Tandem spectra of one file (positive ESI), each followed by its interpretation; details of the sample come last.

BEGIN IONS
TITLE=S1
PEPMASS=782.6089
184.0737 999 C5H15NO4P+
185.0775 54
782.6077 183 C45H85NO7P+ precursor
END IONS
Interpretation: Best ion formula, uncertain: C45H85NO7P+. Estimated probability 0.85. Retention time: 1234 s.

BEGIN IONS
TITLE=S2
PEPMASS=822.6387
184.0732 999 C5H15NO4P+
185.0755 51
455.3354 144
822.6354 121 C48H89NO7P+ precursor
END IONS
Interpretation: Ion C48H89NO7P+, likely [M+H]+ of C48H88NO7P; structure open. Class: Glycerophospholipids. Estimated probability 0.85. Retention time: 882 s.

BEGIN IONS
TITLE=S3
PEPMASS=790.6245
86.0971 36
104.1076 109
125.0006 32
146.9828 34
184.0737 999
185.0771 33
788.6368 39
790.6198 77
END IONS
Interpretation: Tentatively the lipid PC 36:1 (C44H86NO8P, [M+H]+). What was isolated is the M+2 isotope of that ion. Estimated probability 0.50. Retention time: 1095 s.

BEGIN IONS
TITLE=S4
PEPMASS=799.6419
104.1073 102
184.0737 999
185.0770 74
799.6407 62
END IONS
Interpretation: Probably PC O-38:3, C46H88NO7P, as [M+H]+. What was isolated is the M+1 isotope of that ion. Estimated probability 0.79. Retention time: 1057 s.

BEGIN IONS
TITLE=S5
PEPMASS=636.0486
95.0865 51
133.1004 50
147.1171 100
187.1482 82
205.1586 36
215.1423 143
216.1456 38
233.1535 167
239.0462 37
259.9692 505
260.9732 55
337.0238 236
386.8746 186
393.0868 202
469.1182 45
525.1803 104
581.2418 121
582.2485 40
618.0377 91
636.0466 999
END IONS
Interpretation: Mass differences fit H2O to 618.0377. Small ions: 147.1171 C11H15+, 95.0865 C7H11+. No confident formula. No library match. Retention time: 913 s.

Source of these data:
Organism: Axinella (sponge)
Preparation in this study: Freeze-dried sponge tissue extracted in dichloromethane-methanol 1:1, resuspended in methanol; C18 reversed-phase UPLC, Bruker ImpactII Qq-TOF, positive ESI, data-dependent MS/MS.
Sample metadata: extract: dichloromethane-methanol (1:1); setting: Solomon Islands; material: frozen sponge tissue; method: C18 reversed phase, positive ESI, Bruker ImpactII Qq-TOF
Dataset: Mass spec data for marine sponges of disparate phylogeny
